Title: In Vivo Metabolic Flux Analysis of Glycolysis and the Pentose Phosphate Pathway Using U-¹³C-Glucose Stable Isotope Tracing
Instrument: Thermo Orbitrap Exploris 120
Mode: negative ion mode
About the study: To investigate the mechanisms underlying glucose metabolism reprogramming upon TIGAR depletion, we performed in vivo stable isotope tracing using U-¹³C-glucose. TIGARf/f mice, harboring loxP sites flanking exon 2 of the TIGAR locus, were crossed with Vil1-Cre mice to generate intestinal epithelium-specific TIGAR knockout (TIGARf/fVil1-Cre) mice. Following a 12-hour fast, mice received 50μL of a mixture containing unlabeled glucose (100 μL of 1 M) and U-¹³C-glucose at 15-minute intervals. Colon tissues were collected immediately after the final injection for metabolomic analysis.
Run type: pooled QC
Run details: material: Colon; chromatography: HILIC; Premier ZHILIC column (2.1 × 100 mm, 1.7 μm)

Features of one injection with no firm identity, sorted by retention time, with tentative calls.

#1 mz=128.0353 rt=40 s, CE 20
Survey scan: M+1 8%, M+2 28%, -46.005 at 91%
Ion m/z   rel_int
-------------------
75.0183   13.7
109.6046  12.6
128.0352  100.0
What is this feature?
Tentative composition C5H6NO3-. This scan alone may not settle the call.

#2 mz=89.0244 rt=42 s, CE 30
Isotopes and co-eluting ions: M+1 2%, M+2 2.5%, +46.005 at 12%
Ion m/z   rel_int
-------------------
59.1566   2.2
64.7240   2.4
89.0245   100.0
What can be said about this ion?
Tentative composition C3H5O3-. This ion alone may not settle the call.

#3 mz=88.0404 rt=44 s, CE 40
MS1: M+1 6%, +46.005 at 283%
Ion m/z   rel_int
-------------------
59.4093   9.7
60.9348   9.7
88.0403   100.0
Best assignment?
Composition C3H6NO2-; not identified further. This scan alone may not settle the call.

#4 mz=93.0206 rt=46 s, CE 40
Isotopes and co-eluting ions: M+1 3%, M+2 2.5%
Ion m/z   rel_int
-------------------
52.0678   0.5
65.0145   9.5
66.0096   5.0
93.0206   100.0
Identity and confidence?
Likely formula C3H2N4 ([M-H]-, ion C3HN4-).

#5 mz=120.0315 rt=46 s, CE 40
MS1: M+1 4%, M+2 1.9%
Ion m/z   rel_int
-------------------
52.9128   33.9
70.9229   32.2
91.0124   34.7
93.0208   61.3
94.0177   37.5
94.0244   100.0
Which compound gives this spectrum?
Likely formula C4H3N5 ([M-H]-, ion C4H2N5-). Some main peaks are unassigned, so the spectrum may be mixed.

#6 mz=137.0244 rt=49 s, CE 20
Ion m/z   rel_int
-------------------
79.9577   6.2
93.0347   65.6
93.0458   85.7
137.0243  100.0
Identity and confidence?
Likely formula C7H6O3 ([M-H]-, ion C7H5O3-). The spectrum may be mixed.

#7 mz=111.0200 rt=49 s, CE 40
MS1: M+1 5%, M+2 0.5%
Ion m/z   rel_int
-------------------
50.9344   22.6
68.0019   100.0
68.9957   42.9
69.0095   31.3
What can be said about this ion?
Likely formula C4H4N2O2 ([M-H]-, ion C4H3N2O2-).
Structure candidates for C4H4N2O2 [M-H]-, most likely first: N-cyano-3-hydroxyprop-2-enamide, N#CNC(=O)C=CO: 0.05; N-cyano-2-hydroxyprop-2-enamide, C=C(O)C(=O)NC#N: 0.03; 2-oxo-1,3-dihydropyridazin-2-ium-4-one, O=C1C=CN=[N+]([O-])C1: 0.03; something else: 0.89
Assigned peaks: 68.0019 C2N2O-•; 69.0095 C2HN2O-

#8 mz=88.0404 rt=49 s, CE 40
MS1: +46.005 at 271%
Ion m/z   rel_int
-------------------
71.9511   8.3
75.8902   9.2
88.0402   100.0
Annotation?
Composition C3H6NO2-; not identified further. This scan alone may not settle the call.

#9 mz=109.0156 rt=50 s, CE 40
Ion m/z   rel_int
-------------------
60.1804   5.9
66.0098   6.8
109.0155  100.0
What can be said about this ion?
Likely formula C3H2N4O ([M-H]-, ion C3HN4O-). This scan alone may not settle the call.

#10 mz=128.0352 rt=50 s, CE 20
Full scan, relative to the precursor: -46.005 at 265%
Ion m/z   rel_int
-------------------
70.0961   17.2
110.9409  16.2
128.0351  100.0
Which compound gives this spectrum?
Composition C5H6NO3-; not identified further. This scan alone may not settle the call.

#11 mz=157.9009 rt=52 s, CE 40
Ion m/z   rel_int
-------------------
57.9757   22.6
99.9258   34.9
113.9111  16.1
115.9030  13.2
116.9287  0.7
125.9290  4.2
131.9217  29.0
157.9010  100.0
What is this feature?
Likely inorganic or metal-containing ion.

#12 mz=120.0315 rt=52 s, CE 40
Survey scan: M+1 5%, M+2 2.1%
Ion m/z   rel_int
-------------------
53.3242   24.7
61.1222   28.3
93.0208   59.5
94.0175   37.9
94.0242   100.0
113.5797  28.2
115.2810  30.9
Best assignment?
Likely formula C4H3N5 ([M-H]-, ion C4H2N5-). Some main peaks are unassigned, so the spectrum may be mixed.

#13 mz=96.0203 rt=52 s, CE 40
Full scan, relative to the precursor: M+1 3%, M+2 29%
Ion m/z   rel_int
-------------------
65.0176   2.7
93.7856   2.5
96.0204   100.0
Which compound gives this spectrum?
Tentative composition C3H2N3O-. This scan alone may not settle the call.

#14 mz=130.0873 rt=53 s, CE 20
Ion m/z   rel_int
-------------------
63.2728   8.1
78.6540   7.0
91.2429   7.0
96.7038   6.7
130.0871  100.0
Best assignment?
Tentative composition C6H12NO2-. Possibly formed in the source. The spectrum may be mixed.

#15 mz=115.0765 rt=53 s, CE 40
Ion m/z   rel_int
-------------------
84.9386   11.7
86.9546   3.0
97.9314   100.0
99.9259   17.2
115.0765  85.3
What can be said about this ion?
Tentative composition C6H11O2-. The spectrum may be mixed.

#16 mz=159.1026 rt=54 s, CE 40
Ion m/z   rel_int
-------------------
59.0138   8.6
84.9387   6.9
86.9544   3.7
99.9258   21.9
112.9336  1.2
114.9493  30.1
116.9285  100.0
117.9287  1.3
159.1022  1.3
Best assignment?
Likely formula C8H16O3 ([M-H]-, ion C8H15O3-). Some main peaks are unassigned, so the spectrum may be mixed. The spectrum may be mixed.

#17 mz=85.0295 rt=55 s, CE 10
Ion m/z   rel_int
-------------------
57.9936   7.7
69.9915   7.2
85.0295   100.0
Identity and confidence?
Composition C4H5O2-; not identified further. This scan alone may not settle the call. The spectrum may be mixed.

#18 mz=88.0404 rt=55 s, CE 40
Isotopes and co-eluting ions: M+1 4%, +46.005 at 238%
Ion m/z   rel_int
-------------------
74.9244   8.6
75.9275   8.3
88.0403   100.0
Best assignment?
Composition C3H6NO2-; not identified further. This scan alone may not settle the call.

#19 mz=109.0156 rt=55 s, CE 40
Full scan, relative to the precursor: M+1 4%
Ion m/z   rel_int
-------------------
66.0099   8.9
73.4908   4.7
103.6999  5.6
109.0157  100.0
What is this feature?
Tentative composition C3HN4O-. This scan alone may not settle the call.

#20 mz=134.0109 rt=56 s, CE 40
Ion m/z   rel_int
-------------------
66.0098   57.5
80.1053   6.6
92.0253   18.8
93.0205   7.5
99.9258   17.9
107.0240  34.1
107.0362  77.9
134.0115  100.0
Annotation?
No annotation. The spectrum may be mixed.

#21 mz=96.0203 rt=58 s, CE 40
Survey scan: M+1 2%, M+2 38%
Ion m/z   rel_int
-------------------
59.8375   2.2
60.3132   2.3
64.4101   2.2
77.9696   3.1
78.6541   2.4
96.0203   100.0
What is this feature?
Tentative composition C3H2N3O-. This scan alone may not settle the call.

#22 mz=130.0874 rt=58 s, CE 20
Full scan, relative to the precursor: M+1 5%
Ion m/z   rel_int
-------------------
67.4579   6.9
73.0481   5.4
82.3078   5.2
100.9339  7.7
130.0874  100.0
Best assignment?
Tentative composition C6H12NO2-. This scan alone may not settle the call.

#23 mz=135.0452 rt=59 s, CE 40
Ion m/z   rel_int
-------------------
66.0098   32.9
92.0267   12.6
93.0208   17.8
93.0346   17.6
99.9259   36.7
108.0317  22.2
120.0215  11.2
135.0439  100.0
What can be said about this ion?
Likely formula C8H8O2 ([M-H]-, ion C8H7O2-). The spectrum may be mixed.

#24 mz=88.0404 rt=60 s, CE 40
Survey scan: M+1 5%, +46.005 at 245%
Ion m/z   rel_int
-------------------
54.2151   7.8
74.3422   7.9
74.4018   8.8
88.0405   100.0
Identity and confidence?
Composition C3H6NO2-; not identified further. This scan alone may not settle the call.

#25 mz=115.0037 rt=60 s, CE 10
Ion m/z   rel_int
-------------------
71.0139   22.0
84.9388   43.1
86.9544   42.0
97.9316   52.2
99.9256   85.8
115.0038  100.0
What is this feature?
Likely formula C4H4O4 ([M-H]-, ion C4H3O4-). The spectrum may be mixed.
